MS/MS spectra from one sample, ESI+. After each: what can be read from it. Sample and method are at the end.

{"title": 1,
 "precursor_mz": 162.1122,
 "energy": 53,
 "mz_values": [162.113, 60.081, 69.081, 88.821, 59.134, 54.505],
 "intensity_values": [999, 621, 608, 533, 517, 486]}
The ion is C7H16NO3+. A better scan would help confirm this. Much of the strong signal is not assigned to this ion. Elutes at 21.5 min.

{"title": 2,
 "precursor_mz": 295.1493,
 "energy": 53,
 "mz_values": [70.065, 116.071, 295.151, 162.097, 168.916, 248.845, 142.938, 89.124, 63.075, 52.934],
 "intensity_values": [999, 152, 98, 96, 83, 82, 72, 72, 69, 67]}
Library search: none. Ranked ion formulas (unconfirmed): C11H23N2O7+, score 0.61. Top candidate: [M+H]+ of C11H22N2O7. Assuming C11H23N2O7+: peaks explained: 116.071 C5H10NO2+, 70.065 C4H8N+. Elutes at 17.9 min.

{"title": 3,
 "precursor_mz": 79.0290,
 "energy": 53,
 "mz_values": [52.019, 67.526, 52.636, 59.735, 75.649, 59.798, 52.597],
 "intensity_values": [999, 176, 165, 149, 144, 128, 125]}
C4H3N2+; most likely C4H2N2 as [M+H]+. No structure assigned. A better scan would help confirm this. Elutes at 19.6 min.
Peak assignments: 52.019 C3H2N+
Chance of each structure for C4H2N2 [M+H]+: fumaronitrile, N#CC=CC#N: 0.38 | 2-methylidenepropanedinitrile, C=C(C#N)C#N: 0.05 | other: 0.57

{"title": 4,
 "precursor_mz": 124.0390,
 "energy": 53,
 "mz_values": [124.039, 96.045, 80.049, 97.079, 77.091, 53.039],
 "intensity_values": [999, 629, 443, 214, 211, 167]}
[M+H]+ of C6H5NO2; a weak lead is nicotinic acid, O=C(O)c1cccnc1 or something close to it. The spectrum may be mixed. Elutes at 19.1 min.
Peak assignments: 53.039 C4H5+ | 80.049 C5H6N+ | 96.045 C5H6NO+ | 124.039 C6H6NO2+ precursor
Chance of each structure for C6H5NO2 [M+H]+: nicotinic acid, O=C(O)c1cccnc1: 0.46 | Isonicotinic acid, O=C(O)c1ccncc1: 0.25 | other: 0.29

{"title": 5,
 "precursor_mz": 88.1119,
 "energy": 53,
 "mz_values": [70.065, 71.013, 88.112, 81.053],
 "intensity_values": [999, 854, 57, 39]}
The ion is C5H14N+. The spectrum may be mixed. Elutes at 21.0 min.

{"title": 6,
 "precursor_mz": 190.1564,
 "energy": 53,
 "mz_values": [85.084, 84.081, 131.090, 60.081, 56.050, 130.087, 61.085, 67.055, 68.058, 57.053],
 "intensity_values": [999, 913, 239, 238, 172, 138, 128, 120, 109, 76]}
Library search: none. No formula scored well. The spectrum may be mixed. Elutes at 17.2 min.

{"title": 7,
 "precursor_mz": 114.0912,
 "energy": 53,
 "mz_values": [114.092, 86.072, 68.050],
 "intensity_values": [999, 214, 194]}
C6H12NO+; most likely C6H11NO as [M+H]+. No structure assigned. The spectrum may be mixed. Elutes at 19.5 min.

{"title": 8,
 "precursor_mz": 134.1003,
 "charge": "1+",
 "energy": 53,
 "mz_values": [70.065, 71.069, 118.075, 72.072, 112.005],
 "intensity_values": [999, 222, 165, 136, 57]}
C5H13N2O2+; most likely C5H12N2O2 as [M+H]+. No structure assigned. What was isolated is the M+1 isotope of that ion. Elutes at 17.3 min.

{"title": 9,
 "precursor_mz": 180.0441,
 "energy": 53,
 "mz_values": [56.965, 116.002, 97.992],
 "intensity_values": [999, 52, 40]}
Likely calcium adduct ion: CaC6H10N3O+. Elutes at 20.1 min.

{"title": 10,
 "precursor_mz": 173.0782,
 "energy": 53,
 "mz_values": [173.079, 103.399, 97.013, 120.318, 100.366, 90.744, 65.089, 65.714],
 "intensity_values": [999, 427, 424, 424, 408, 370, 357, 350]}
Best ion formula, uncertain: C6H14NaO4+. This ion alone may not settle the call. Much of the strong signal is not assigned to this ion. Elutes at 21.0 min.

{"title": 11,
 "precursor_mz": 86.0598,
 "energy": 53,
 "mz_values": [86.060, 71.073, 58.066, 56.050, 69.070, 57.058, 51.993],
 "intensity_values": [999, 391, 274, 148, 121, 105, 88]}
C4H8NO+; most likely C4H7NO as [M+H]+. No structure assigned. The spectrum may be mixed. Elutes at 18.3 min.

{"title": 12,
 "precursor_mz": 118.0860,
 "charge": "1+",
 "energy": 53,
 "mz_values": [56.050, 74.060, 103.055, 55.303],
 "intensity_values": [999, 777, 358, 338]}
The ion is C5H12NO2+. Elutes at 18.9 min.
Peak assignments: 56.050 C3H6N+ | 74.060 C3H8NO+

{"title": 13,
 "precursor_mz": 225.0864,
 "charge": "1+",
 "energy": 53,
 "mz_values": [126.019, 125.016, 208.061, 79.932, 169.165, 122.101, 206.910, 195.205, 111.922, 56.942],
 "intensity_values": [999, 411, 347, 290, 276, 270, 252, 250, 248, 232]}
Best ion formula, uncertain: C10H13N2O4+. Much of the strong signal is not assigned to this ion. Elutes at 19.1 min.

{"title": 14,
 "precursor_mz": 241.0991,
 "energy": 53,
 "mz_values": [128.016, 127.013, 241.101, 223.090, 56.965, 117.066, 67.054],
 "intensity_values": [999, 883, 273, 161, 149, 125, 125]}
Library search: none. No formula scored well. Neutral losses: H2O to 223.090. Elutes at 20.1 min.

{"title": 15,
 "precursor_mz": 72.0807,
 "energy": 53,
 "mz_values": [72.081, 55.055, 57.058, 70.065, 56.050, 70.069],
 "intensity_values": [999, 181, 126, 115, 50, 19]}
The ion is C4H10N+. May be an in-source fragment. Elutes at 18.8 min.
Peak assignments: 55.055 C4H7+ | 56.050 C3H6N+ | 72.081 C4H10N+ precursor

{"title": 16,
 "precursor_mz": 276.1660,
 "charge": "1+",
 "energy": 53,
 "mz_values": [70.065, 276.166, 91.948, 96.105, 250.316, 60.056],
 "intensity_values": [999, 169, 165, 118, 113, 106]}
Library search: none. No formula scored well. Neutral losses: C6H12O6 to 96.105. Elutes at 18.4 min.

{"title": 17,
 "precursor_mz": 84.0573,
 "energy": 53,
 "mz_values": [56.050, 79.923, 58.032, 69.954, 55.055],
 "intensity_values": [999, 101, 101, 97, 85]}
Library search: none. No formula scored well. The spectrum may be mixed. Elutes at 18.2 min.

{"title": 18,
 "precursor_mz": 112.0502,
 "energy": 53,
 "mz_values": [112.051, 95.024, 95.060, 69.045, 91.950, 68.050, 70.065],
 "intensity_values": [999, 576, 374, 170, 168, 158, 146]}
C4H6N3O+; most likely C4H5N3O as [M+H]+. No structure assigned. Elutes at 18.7 min.

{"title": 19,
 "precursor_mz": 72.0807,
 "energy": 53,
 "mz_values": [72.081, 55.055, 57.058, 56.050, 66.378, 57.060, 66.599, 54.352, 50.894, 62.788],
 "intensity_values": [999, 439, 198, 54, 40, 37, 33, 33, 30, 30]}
C4H10N+; most likely C4H9N as [M+H]+. No structure assigned. Elutes at 17.7 min.
Peak assignments: 55.055 C4H7+ | 56.050 C3H6N+ | 72.081 C4H10N+ precursor

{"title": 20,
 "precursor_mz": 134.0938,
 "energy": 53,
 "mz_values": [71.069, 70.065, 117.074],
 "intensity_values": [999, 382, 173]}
Best ion formula, uncertain: C7H13NNa+. This ion alone may not settle the call. Much of the strong signal is not assigned to this ion. The spectrum may be mixed. Elutes at 17.2 min.

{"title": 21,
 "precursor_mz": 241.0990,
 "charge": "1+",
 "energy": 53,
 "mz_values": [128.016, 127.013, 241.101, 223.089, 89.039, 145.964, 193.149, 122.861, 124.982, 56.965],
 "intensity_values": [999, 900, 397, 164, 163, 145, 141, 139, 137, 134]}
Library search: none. No formula scored well. Neutral losses: H2O to 223.089. Elutes at 20.9 min.

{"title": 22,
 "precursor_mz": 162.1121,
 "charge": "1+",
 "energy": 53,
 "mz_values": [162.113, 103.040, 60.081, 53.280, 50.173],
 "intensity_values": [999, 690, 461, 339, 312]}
The ion is C7H16NO3+. A better scan would help confirm this. Elutes at 17.6 min.
Peak assignments: 60.081 C3H10N+ | 103.040 C4H7O3+ | 162.113 C7H16NO3+ precursor

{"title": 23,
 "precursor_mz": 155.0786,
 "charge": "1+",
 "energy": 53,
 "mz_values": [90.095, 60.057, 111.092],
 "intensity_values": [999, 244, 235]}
The ion is C5H12N2NaO2+. This ion alone may not settle the call. Much of the strong signal is not assigned to this ion. Elutes at 17.2 min.

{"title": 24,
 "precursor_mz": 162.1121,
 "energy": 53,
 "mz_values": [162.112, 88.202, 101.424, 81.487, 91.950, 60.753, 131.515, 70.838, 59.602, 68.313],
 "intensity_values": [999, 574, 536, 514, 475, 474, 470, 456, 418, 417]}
The ion is C7H16NO3+. A better scan would help confirm this. Much of the strong signal is not assigned to this ion. Elutes at 20.4 min.

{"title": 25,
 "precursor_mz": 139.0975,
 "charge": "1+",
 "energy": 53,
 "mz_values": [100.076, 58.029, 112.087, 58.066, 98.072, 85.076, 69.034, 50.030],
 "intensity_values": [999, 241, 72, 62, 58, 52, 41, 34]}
The ion is C6H11N4+. A better scan would help confirm this. Much of the strong signal is not assigned to this ion. Elutes at 18.2 min.

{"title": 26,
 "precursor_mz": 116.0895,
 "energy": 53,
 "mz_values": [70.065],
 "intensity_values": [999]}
The ion is C5H11N2O+. What was isolated is the M+1 isotope of that ion. The spectrum may be mixed. Elutes at 17.2 min.

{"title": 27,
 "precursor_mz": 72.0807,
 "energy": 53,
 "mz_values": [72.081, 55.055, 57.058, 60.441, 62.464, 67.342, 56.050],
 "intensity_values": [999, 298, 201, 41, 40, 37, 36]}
C4H10N+; most likely C4H9N as [M+H]+. No structure assigned. Elutes at 19.6 min.
Peak assignments: 55.055 C4H7+ | 56.050 C3H6N+ | 72.081 C4H10N+ precursor

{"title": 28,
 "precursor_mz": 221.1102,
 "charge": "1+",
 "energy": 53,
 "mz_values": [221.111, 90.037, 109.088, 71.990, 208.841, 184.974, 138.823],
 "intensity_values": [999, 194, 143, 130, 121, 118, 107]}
[M+H]+ of C12H16N2S; best candidate, uncertain: Xylazine, Cc1cccc(C)c1NC1=NCCCS1. Elutes at 21.2 min.

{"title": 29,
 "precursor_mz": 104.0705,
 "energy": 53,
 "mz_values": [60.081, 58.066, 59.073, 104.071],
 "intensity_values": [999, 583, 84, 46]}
C4H10NO2+; most likely C4H9NO2 as [M+H]+. No structure assigned. The spectrum may be mixed. Elutes at 21.0 min.
Peak assignments: 58.066 C3H8N+ | 60.081 C3H10N+ | 104.071 C4H10NO2+ precursor

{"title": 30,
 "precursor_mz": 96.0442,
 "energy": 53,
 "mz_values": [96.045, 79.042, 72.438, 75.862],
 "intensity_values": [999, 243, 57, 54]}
C5H6NO+; most likely C5H5NO as [M+H]+. No structure assigned. A better scan would help confirm this. Elutes at 19.6 min.
Peak assignments: 79.042 C5H5N+• | 96.045 C5H6NO+ precursor
Chance of each structure for C5H5NO [M+H]+: Pyridine-N-oxide, [O-][n+]1ccccc1: 0.45 | N-cyclopenta-2,4-dien-1-ylidenehydroxylamine, ON=C1C=CC=C1: 0.28 | other: 0.27

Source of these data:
Organism or sample type: Rattus norvegicus
Instrument: Thermo Q Exactive Orbitrap
Preparation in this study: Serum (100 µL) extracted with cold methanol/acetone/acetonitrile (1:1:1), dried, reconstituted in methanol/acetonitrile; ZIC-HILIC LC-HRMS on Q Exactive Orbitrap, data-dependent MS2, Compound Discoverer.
This injection: dose: 15 mg/kg/day; time: 3 weeks treatment; treatment: fluoxetine; health: control (group housed); material: serum
Data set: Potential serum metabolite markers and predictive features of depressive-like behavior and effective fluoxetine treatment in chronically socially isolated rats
